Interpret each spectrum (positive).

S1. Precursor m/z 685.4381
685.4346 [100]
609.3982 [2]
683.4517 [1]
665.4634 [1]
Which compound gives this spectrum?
Tentative composition C42H63NaO4P+. Another ion of the same compound would help confirm this. Retention time: 705 s.

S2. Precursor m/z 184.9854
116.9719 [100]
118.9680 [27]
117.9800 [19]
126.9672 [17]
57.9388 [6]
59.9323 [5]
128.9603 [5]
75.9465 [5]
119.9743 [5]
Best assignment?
Reads as inorganic or metal-containing ion. Estimated probability 0.80. Retention time: 775 s.

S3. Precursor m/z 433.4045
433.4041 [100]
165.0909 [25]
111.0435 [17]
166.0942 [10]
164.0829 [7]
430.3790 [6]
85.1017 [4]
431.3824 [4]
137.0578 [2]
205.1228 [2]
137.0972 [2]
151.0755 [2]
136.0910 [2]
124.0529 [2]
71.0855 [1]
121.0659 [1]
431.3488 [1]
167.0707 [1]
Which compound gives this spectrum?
Tentative composition C29H53O2+. This scan alone may not settle the call. Estimated probability 0.82. Retention time: 665 s.
Fragment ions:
433.4041: C29H53O2+ precursor
165.0909: C10H13O2+
151.0755: C9H11O2+
137.0972: C9H13O+
121.0659: C8H9O+
111.0435: C6H7O2+
85.1017: C6H13+
71.0855: C5H11+

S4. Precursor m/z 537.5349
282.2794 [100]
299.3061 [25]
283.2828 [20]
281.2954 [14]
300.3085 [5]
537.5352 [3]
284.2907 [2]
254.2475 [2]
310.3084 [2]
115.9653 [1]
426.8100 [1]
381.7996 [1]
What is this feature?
[M+H]+ of C34H68N2O2; a weak lead is N-[2-(hexadecanoylamino)ethyl]hexadecanamide, CCCCCCCCCCCCCCCC(=O)NCCNC(=O)CCCCCCCCCCCCCCC or something close to it. Estimated probability 0.68. Retention time: 718 s.
Fragment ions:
537.5352: C34H69N2O2+ precursor
299.3061: C18H39N2O+
282.2794: C18H36NO+
281.2954: C18H37N2+
Candidates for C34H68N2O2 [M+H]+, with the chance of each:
N-[2-(hexadecanoylamino)ethyl]hexadecanamide, CCCCCCCCCCCCCCCC(=O)NCCNC(=O)CCCCCCCCCCCCCCC (0.68)
something else (0.32)

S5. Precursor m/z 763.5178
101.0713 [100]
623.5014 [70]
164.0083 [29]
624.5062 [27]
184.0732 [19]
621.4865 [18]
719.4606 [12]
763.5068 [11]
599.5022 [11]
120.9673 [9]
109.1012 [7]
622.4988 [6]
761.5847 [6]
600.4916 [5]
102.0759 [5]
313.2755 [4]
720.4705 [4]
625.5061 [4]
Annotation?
Fragments with one fitting formula: 109.1012 C8H13+, 101.0713 C4H9N2O+. No confident formula. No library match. Retention time: 708 s.

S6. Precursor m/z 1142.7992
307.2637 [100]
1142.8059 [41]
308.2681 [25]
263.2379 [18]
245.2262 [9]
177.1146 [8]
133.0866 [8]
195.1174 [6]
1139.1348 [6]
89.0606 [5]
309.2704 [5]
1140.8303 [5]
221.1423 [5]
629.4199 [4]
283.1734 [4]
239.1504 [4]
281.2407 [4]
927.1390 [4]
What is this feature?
Fragments with one fitting formula: 133.0866 C6H13O3+, 89.0606 C4H9O2+. No confident formula. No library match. Retention time: 779 s.

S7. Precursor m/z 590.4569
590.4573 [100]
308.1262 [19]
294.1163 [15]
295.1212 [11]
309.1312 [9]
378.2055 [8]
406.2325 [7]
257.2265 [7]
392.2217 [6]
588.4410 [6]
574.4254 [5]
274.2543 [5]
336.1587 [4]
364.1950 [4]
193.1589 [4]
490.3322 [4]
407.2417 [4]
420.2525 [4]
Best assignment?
Formula candidates: C32H65NO6P+, score 0.11. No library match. Retention time: 664 s.

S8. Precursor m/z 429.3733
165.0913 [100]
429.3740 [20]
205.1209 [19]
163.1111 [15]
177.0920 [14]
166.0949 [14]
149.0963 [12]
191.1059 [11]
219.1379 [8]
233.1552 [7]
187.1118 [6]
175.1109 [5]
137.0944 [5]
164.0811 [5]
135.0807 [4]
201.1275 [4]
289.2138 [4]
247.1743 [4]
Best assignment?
Ion formula C29H49O2+; adduct and structure open. This scan alone may not settle the call. Estimated probability 0.97. Retention time: 793 s.
Fragment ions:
429.3740: C29H49O2+ precursor
219.1379: C14H19O2+
187.1118: C13H15O+
177.0920: C11H13O2+
165.0913: C10H13O2+
163.1111: C11H15O+
149.0963: C10H13O+
135.0807: C9H11O+

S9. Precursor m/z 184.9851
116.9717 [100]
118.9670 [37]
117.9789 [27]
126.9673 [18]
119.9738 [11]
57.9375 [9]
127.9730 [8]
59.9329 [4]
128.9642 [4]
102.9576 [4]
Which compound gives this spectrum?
Reads as inorganic or metal-containing ion. Estimated probability 0.80. Retention time: 714 s.

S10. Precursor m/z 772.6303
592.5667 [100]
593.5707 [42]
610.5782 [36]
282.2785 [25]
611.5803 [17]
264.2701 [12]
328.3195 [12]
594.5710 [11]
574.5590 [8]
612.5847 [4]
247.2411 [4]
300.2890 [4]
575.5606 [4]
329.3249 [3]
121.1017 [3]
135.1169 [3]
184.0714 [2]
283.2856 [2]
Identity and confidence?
Likely formula C44H85NO9 ([M+H]+, ion C44H86NO9+). Likely class: Sphingolipids. Estimated probability 0.99. Retention time: 675 s.
Fragment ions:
610.5782: C38H76NO4+
592.5667: C38H74NO3+
574.5590: C38H72NO2+
282.2785: C18H36NO+
264.2701: C18H34N+

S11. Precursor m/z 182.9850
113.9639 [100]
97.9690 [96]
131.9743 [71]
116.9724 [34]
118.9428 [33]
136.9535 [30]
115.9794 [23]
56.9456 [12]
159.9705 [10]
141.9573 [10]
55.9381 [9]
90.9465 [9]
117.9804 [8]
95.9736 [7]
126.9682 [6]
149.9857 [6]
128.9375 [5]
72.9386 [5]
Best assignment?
Reads as inorganic or metal-containing ion. Estimated probability 0.80. Retention time: 802 s.

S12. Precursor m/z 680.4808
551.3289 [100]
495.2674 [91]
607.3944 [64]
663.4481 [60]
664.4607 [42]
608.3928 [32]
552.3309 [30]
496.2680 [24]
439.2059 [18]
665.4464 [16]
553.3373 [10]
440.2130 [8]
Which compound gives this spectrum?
Likely Tris(2,4-di-tert-butylphenyl)phosphate, CC(C)(C)c1ccc(OP(=O)(Oc2ccc(C(C)(C)C)cc2C(C)(C)C)Oc2ccc(C(C)(C)C)cc2C(C)(C)C)c(C(C)(C)C)c1 (C42H63O4P, [M+NH4]+). Estimated probability 0.80. Retention time: 708 s.
Fragment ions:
664.4607: C42H65O4P+•
607.3944: C38H56O4P+ (loss of C4H11N)
551.3289: C34H48O4P+
495.2674: C30H40O4P+
439.2059: C26H32O4P+
Candidates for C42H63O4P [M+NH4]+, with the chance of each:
Tris(2,4-di-tert-butylphenyl)phosphate, CC(C)(C)c1ccc(OP(=O)(Oc2ccc(C(C)(C)C)cc2C(C)(C)C)Oc2ccc(C(C)(C)C)cc2C(C)(C)C)c(C(C)(C)C)c1 (0.80)
something else (0.20)

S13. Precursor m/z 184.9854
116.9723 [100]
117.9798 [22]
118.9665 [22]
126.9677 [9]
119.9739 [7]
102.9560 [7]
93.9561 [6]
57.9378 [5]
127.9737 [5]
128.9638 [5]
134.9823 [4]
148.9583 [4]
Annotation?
Reads as inorganic or metal-containing ion. Estimated probability 0.80. Retention time: 745 s.

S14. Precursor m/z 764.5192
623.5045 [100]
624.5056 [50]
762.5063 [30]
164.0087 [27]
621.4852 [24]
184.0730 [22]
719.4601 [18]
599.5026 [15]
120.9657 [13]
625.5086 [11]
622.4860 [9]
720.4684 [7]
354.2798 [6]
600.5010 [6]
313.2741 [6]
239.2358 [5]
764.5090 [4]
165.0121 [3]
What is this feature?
Tentative composition C43H75NO8P+. Estimated probability 0.84. Retention time: 785 s.
Fragment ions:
623.5045: C41H67O4+
621.4852: C34H70O7P+
600.5010: C38H66NO4+
599.5026: C39H67O4+
354.2798: C24H36NO+
313.2741: C19H37O3+
184.0730: C5H15NO4P+

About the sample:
Source given for the study: food metagenome
Acquired on: maXis
Study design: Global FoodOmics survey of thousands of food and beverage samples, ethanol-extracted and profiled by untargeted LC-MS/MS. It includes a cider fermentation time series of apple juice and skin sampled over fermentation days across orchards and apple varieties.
Extract: ethanol-water
Method: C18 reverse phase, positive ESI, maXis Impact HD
Material: food
Study: GFOP - Food - Plate1-26;28
Keywords: Food, Global FoodOmics, GFOP, Beverage
MassIVE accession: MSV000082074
